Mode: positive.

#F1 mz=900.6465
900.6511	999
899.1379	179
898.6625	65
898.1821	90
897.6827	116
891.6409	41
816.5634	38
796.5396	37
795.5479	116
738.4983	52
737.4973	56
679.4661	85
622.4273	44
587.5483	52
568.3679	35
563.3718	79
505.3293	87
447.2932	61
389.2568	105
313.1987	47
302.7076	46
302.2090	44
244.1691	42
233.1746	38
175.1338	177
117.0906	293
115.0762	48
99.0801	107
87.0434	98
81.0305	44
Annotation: Small ions: 115.0762 C6H11O2+, 87.0434 C4H7O2+. Eluted at 9.3 min.

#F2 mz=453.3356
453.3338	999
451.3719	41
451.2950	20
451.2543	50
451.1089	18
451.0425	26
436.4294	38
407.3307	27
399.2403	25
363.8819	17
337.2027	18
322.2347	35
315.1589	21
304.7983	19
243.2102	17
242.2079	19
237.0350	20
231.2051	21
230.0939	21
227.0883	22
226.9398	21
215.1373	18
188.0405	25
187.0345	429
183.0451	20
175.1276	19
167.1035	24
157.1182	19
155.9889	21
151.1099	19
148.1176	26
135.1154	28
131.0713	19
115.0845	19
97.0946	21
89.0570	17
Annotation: Best ion formula, uncertain: C30H45O3+. Eluted at 9.2 min.

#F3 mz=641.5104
641.5080	423	C36H69N2O7+ precursor
639.5316	62
638.6055	51
638.4290	59
625.5255	52
624.5005	141
623.5020	423	C36H67N2O6+ loss of H2O
536.4649	88	C33H62NO4+
439.3634	59
400.2883	97
399.2828	199	C21H39N2O5+
382.2820	96
381.2745	107	C21H37N2O4+
362.2469	85
337.1035	50
330.2579	153
326.2702	81	C19H36NO3+
312.2535	232	C18H34NO3+
309.2647	50
308.2587	96	C19H34NO2+
296.2486	60
295.2455	126
294.2433	999	C18H32NO2+
284.2601	49
283.2630	62	C18H35O2+
266.2474	223	C17H32NO+
238.2253	51
237.2224	475	C16H29O+
219.2144	50
163.0682	108
145.0610	220	C5H9N2O3+
135.1170	92	C10H15+
125.1328	50	C9H17+
106.0494	300	C3H8NO3+
97.1045	67
83.0819	133
Annotation: Ion C36H69N2O7+, likely [M+H]+ of C36H68N2O7; structure open. Likely class: Carboxylic acids and derivatives. Eluted at 9.2 min.
Possible structures for C36H68N2O7 [M+H]+ (probability): Topostin D (D640), CCCCCCCCCCCCCC(CC(=O)NCC(=O)NC(CO)C(=O)O)OC(=O)CCCCCCCCCCCC(C)C (14%) | CC(C)CCCCCCCCCCCC(=O)OC(CCCCCCCCCCC(C)C)CC(=O)NCC(=O)NC(CO)C(=O)O (14%) | NAGlySer 15:0/16:0, CCCCCCCCCCCCCCC(=O)OC(CCCCCCCC)CCCCCCC(=O)NCC(=O)NC(CO)C(=O)O (4%) | other (68%)

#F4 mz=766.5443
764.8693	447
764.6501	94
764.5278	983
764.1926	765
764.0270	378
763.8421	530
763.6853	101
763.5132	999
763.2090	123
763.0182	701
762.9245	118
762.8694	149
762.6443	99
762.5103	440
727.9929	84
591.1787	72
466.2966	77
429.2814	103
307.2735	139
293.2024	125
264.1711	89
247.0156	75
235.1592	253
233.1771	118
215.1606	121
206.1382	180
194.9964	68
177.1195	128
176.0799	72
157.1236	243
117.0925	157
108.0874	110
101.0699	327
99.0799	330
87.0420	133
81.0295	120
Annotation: Best ion formula, uncertain: C43H77NO8P+. A better scan would help confirm this. Eluted at 9.3 min.

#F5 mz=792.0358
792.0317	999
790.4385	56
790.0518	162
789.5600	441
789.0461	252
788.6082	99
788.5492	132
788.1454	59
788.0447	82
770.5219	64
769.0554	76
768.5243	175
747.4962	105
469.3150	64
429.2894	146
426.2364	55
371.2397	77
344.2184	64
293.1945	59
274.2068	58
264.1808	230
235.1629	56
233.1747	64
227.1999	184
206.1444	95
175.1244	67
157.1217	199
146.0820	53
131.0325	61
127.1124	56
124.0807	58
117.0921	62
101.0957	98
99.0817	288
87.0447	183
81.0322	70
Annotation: Small ions: 146.0820 C6H12NO3+, 127.1124 C8H15O+, 87.0447 C4H7O2+. Eluted at 9.4 min.

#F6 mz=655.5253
655.5214	541	C37H71N2O7+ precursor
653.5457	238
639.5144	104
638.5157	195
637.5154	688	C37H69N2O6+ loss of H2O
550.4779	180
485.3276	93
432.3206	91
431.3123	147	C22H43N2O6+
419.9803	77
414.3114	178
413.2981	639	C22H41N2O5+
397.2958	100
396.2934	164
395.2925	342	C22H39N2O4+
339.1082	131
338.1094	329
337.1018	504
331.2660	187
330.2640	236	C18H36NO4+
327.2712	147
326.2693	182	C19H36NO3+
310.2617	75
309.2704	133
308.2576	999	C19H34NO2+
281.2654	143
280.2635	553	C18H34NO+
251.2382	473	C17H31O+
233.2247	199	C17H29+
187.0727	79
186.1221	87
163.0724	85
145.0618	475
121.0997	73
117.0951	160
106.0490	296	C3H8NO3+
Annotation: Ion C37H71N2O7+, likely [M+H]+ of C37H70N2O7; structure open. Eluted at 9.4 min.
Possible structures for C37H70N2O7 [M+H]+ (probability): CC(C)CCCCCCCCCCCC(=O)OC(CCCCCCCCCCCC(C)C)CC(=O)NCC(=O)NC(CO)C(=O)O (30%) | NAGlySer 15:0/17:0, CCCCCCCCCCCCCCC(=O)OC(CCCCCCCC)CCCCCCCC(=O)NCC(=O)NC(CO)C(=O)O (5%) | other (65%)

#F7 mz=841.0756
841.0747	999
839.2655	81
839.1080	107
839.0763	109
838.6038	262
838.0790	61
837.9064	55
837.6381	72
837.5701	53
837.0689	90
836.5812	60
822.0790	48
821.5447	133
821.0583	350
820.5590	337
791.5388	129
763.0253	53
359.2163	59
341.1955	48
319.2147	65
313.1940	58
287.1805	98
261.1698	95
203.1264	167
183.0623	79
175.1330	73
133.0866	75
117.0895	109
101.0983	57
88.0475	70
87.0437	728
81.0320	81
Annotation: Small ions: 133.0866 C6H13O3+, 87.0437 C4H7O2+. Eluted at 9.2 min.

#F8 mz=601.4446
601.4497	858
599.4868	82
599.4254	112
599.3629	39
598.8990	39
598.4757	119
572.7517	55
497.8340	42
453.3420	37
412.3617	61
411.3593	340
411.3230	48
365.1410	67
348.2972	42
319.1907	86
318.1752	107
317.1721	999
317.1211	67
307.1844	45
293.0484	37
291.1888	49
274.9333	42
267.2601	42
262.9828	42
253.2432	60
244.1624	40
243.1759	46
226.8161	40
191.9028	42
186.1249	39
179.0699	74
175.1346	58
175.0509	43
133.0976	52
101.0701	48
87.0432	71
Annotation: Best ion formula, uncertain: C37H61O6+. A better scan would help confirm this. Eluted at 9.2 min.

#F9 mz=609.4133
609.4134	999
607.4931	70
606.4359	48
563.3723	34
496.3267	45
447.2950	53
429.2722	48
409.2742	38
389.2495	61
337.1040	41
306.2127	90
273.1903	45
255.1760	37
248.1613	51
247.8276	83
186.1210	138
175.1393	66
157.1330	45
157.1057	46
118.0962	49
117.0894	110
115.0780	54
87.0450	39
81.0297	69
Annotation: Neutral losses: C2H6O to 563.3723. Small ions: 87.0450 C4H7O2+. Eluted at 9.3 min.

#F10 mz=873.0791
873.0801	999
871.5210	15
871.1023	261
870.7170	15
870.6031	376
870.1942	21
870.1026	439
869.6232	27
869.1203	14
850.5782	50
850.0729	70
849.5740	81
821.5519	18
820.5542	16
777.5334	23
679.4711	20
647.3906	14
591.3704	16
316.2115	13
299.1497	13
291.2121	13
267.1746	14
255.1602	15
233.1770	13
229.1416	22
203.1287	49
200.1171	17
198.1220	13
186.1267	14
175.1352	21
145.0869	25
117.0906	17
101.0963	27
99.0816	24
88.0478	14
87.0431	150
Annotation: Small ions: 101.0963 C6H13O+, 87.0431 C4H7O2+. Eluted at 9.3 min.

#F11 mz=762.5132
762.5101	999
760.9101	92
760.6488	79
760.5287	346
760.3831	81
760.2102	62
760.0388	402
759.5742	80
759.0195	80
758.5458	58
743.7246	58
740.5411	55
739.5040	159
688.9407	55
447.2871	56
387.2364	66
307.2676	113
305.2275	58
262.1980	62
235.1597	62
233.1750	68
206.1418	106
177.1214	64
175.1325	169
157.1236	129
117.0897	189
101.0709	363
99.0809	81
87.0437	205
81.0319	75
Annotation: Small ions: 101.0709 C4H9N2O+, 99.0809 C6H11O+, 87.0437 C4H7O2+. Eluted at 9.3 min.

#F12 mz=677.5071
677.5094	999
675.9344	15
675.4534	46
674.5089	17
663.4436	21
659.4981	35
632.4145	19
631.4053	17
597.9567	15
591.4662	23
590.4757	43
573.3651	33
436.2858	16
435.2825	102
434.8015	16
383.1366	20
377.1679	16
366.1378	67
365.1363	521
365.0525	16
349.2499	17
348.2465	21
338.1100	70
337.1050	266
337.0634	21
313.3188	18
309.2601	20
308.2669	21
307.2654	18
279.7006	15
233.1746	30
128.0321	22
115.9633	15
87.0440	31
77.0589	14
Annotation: Best ion formula, uncertain: C37H70N2NaO7+. Eluted at 9.4 min.

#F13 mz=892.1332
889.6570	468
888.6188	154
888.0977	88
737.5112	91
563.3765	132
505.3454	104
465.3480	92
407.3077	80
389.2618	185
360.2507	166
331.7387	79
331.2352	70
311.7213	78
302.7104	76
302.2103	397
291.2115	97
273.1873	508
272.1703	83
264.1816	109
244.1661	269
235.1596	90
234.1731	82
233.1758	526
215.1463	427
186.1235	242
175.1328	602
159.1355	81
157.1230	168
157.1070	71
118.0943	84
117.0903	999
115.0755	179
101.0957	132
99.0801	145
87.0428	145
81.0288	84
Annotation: Small ions: 157.1230 C9H17O2+, 115.0755 C6H11O2+. Eluted at 9.3 min.

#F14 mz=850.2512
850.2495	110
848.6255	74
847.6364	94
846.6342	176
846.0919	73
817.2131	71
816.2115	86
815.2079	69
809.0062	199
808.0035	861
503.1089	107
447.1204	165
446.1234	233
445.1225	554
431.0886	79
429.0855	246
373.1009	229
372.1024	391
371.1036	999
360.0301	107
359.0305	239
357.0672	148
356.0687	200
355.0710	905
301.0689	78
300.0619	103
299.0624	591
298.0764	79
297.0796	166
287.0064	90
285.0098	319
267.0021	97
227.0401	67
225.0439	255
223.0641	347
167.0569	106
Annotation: Reads as siloxane background ion. Eluted at 9.5 min.

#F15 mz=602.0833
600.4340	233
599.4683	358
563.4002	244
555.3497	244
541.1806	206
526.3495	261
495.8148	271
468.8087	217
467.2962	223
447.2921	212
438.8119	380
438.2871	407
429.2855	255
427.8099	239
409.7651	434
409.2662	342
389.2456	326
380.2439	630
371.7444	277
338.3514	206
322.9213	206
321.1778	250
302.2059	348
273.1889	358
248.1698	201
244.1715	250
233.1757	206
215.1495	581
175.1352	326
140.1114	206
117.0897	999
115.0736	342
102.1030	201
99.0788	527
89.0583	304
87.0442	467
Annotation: Small ions: 102.1030 C4H12N3+, 87.0442 C4H7O2+. Eluted at 9.4 min.

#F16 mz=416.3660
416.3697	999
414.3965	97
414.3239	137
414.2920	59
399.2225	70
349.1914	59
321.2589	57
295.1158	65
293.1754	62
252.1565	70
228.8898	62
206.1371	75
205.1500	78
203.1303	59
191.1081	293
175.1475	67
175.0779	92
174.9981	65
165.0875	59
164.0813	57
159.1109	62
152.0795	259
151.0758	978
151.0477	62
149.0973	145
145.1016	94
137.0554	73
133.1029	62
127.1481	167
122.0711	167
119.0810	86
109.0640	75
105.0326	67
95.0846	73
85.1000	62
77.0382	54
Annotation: Small ions: 145.1016 C11H13+, 127.1481 C9H19+, 119.0810 C4H11N2O2+, 95.0846 C7H11+, 77.0382 C6H5+. Eluted at 9.4 min.

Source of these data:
Source: Homo sapiens
MS platform: maXis
Material: feces
Study: Danone fermentation study
